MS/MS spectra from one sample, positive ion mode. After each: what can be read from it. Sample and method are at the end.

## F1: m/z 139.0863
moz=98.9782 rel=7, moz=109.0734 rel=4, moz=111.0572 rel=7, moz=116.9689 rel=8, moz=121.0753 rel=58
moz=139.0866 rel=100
Ion C7H11N2O+, likely [M+H]+ of C7H10N2O; structure open. Estimated probability 0.72. tR 0.6 min.
Chance of each structure for C7H10N2O [M+H]+: 3-(2-methyl-1H-imidazol-5-yl)prop-2-en-1-ol, Cc1ncc(C=CCO)[nH]1 0.07; (4-amino-5-methyl-3-pyridinyl)methanol, Cc1cncc(CO)c1N 0.05; 5,6-diaminobicyclo[2.2.1]hepta-2,4-dien-1-ol, NC1=C2C=CC(O)(C2)C1N 0.05; something else 0.83
Fragment ions: 139.0866: precursor; 121.0753: C7H9N2+

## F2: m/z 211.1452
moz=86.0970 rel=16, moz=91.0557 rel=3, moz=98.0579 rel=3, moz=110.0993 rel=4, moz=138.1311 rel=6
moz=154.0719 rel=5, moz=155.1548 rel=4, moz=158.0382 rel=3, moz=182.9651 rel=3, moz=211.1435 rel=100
Ion formula probably C11H19N2O2+. tR 0.6 min.

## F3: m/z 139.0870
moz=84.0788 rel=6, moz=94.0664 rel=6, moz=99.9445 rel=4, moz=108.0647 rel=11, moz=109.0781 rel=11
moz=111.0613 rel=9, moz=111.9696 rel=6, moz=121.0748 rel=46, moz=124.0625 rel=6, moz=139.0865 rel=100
The ion is C7H11N2O+. A better scan would help confirm this. tR 0.6 min.

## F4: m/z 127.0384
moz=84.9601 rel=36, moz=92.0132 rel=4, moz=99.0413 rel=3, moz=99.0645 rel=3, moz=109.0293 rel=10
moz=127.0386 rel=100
Ion formula probably C6H7O3+. A better scan would help confirm this. tR 0.6 min.

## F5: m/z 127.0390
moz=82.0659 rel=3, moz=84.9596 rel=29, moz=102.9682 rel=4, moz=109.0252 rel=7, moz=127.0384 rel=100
Ion formula probably C6H7O3+. tR 0.6 min.

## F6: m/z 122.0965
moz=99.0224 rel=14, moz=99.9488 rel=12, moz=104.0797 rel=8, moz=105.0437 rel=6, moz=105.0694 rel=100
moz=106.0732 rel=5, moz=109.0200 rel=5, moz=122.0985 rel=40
The ion is C8H12N+. A better scan would help confirm this. Estimated probability 0.97. tR 0.6 min.
Fragment ions: 105.0694: C8H9+

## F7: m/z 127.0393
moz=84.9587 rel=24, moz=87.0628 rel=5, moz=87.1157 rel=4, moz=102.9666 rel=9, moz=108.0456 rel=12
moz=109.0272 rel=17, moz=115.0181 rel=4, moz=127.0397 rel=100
Ion formula probably C6H7O3+. A better scan would help confirm this. tR 0.6 min.

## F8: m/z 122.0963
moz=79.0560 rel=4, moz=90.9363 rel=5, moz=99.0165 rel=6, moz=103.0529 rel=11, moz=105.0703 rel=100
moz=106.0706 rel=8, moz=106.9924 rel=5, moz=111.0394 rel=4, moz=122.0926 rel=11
The ion is C8H12N+. A better scan would help confirm this. Estimated probability 0.97. tR 0.6 min.
Fragment ions: 105.0703: C8H9+

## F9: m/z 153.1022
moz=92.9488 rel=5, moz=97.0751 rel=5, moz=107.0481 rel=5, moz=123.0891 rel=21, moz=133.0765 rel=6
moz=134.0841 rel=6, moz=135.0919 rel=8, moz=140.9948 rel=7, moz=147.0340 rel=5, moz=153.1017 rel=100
Ion formula probably C8H13N2O+. A better scan would help confirm this. tR 0.7 min.

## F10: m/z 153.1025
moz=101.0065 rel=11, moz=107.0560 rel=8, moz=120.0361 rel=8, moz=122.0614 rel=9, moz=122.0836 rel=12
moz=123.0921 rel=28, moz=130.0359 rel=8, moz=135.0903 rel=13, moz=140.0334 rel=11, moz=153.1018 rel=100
Ion formula probably C8H13N2O+. tR 0.7 min.

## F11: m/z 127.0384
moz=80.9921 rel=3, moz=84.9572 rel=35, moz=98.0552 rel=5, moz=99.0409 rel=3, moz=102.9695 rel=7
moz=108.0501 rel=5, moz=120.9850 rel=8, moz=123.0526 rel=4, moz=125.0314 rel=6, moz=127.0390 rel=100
Reads as inorganic or metal-containing ion. Estimated probability 0.80. tR 0.7 min.

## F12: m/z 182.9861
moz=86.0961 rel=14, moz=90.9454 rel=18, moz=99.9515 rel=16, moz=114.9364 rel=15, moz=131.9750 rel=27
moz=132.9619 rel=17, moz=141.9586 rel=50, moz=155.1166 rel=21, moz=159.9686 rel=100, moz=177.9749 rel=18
Formula: undetermined. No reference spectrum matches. tR 0.7 min.

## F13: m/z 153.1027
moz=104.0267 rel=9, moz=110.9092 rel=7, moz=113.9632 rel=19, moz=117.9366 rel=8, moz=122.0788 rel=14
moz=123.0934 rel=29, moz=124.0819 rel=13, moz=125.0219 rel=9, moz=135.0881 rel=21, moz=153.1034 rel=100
Ion formula probably C8H13N2O+. tR 0.7 min.

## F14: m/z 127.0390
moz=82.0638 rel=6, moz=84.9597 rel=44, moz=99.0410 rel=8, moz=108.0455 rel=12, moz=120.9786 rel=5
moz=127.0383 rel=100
Ion formula probably C6H7O3+. A better scan would help confirm this. tR 0.7 min.

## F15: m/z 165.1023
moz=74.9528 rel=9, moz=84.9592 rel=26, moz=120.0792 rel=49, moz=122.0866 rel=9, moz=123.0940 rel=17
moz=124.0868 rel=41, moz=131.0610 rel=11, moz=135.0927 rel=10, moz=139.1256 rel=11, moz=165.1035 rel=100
Ion formula probably C9H13N2O+. The call may need more than this one scan. tR 0.8 min.

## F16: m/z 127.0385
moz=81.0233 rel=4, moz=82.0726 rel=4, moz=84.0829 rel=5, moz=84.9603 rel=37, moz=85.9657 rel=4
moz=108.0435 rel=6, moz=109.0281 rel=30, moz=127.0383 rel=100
Ion formula probably C6H7O3+. tR 0.8 min.

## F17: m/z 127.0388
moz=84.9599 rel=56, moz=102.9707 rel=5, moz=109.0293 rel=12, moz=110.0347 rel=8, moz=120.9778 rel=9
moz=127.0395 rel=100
Ion formula probably C6H7O3+. A better scan would help confirm this. tR 0.8 min.

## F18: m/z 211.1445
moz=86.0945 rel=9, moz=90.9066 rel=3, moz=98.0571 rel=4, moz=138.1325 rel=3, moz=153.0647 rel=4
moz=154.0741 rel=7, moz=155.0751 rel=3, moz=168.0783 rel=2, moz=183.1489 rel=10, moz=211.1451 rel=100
Tentatively Cyclo(proline-leucine), CC(C)CC1NC(=O)C2CCCN2C1=O or a related isomer (C11H18N2O2, [M+H]+). tR 0.8 min.

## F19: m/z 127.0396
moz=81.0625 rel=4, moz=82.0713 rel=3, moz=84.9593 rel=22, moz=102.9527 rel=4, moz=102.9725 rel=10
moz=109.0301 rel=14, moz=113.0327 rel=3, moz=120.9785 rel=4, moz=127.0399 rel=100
Ion formula probably C6H7O3+. tR 0.9 min.

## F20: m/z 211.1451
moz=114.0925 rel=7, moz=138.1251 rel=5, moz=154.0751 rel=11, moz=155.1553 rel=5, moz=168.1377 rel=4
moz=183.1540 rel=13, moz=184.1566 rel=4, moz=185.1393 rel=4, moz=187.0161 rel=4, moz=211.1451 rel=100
Ion formula probably C11H19N2O2+. tR 0.9 min.

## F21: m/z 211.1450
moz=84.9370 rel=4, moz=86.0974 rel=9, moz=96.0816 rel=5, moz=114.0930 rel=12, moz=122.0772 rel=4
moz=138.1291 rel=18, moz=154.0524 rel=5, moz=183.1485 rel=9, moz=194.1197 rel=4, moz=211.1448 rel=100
The ion is C11H19N2O2+. A better scan would help confirm this. tR 0.9 min.

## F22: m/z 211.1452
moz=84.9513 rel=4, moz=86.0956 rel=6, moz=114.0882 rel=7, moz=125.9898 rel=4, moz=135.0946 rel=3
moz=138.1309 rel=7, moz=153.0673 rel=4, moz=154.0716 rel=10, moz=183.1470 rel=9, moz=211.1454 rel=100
The ion is C11H19N2O2+. tR 0.9 min.

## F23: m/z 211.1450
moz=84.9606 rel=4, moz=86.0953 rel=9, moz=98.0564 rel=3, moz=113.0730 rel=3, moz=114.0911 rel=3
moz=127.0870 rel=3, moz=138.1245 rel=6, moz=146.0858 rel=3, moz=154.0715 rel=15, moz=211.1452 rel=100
Ion formula probably C11H19N2O2+. tR 0.9 min.

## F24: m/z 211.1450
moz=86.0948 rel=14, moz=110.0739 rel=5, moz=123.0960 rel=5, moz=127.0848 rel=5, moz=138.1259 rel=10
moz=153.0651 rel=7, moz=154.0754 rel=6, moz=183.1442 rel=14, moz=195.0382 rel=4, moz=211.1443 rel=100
The ion is C11H19N2O2+. tR 1.0 min.

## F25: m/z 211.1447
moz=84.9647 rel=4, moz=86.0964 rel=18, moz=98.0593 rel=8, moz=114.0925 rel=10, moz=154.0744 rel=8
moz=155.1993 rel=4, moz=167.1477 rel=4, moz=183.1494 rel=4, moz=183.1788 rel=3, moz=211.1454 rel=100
Tentatively Cyclo(proline-leucine), CC(C)CC1NC(=O)C2CCCN2C1=O or a related isomer (C11H18N2O2, [M+H]+). tR 1.0 min.

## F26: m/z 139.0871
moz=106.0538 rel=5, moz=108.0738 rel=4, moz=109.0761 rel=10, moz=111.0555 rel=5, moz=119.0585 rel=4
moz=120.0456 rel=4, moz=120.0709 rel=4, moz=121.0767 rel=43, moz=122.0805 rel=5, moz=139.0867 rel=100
Ion C7H11N2O+, likely [M+H]+ of C7H10N2O; structure open. Estimated probability 0.89. tR 1.1 min.
Chance of each structure for C7H10N2O [M+H]+: 2-(3-methylpyrazin-2-yl)ethanol, Cc1nccnc1CCO 0.19; 2-(6-methylpyrazin-2-yl)ethanol, Cc1cncc(CCO)n1 0.19; 2-(5-methylpyrazin-2-yl)ethanol, Cc1cnc(CCO)cn1 0.05; 3-(2-methyl-1H-imidazol-5-yl)prop-2-en-1-ol, Cc1ncc(C=CCO)[nH]1 0.03; something else 0.54
Fragment ions: 139.0867: precursor; 121.0767: C7H9N2+; 111.0555: C5H7N2O+; 109.0761: C6H9N2+

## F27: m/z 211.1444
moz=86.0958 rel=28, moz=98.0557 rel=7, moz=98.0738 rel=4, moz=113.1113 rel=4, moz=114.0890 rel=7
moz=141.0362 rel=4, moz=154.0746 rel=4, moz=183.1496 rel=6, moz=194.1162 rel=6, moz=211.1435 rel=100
Ion C11H19N2O2+, likely [M+H]+ of C11H18N2O2; structure open. tR 1.1 min.

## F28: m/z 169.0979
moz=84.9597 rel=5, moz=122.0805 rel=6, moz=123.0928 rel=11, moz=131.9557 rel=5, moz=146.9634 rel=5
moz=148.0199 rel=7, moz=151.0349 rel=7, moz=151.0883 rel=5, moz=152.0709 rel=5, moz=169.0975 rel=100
Ion C8H13N2O2+, likely [M+H]+ of C8H12N2O2; structure open. tR 1.2 min.

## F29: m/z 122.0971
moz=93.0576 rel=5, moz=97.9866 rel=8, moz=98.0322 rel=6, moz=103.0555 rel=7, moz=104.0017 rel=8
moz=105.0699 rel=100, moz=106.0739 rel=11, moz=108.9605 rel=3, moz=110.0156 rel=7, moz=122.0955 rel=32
Ion formula probably C8H12N+. A better scan would help confirm this. Estimated probability 0.87. tR 1.2 min.
Fragment ions: 122.0955: precursor; 105.0699: C8H9+

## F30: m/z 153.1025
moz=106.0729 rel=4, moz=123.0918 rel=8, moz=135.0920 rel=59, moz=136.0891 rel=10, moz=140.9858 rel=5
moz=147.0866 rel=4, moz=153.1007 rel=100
Precursor loses H2O to 135.0920, CH2O to 123.0918. Tentative formulas, best first: C8H13N2O+, score 0.87. The first would be C8H12N2O as [M+H]+. Assuming C8H13N2O+: fragments: 135.0920 C8H11N2+, 123.0918 C7H11N2+. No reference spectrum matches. tR 1.2 min.

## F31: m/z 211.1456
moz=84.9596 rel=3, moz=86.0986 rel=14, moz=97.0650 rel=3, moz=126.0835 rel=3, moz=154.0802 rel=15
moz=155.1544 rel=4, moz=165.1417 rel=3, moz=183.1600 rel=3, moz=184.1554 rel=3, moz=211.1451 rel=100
The ion is C11H19N2O2+. A better scan would help confirm this. tR 1.2 min.

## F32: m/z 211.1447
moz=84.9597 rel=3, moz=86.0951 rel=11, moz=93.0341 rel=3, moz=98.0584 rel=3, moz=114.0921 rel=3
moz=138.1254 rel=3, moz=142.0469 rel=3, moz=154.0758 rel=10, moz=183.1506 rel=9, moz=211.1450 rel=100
The ion is C11H19N2O2+. A better scan would help confirm this. tR 1.2 min.

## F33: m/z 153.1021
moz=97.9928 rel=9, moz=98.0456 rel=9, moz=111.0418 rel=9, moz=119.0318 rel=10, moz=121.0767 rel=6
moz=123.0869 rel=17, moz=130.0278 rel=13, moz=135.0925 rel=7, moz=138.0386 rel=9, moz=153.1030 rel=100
The ion is C8H13N2O+. A better scan would help confirm this. tR 1.3 min.

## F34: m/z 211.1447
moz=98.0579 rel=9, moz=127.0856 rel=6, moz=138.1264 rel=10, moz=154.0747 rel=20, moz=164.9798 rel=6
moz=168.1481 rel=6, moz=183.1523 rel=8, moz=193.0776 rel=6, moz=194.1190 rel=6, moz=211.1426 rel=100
Formula: undetermined. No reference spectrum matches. tR 1.3 min.

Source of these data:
Mass spectrometer: maXis 4G
Run type: blank
Method: direct injection, maXis 4G
Data set: AMG Bloom Attack untreated supernatant
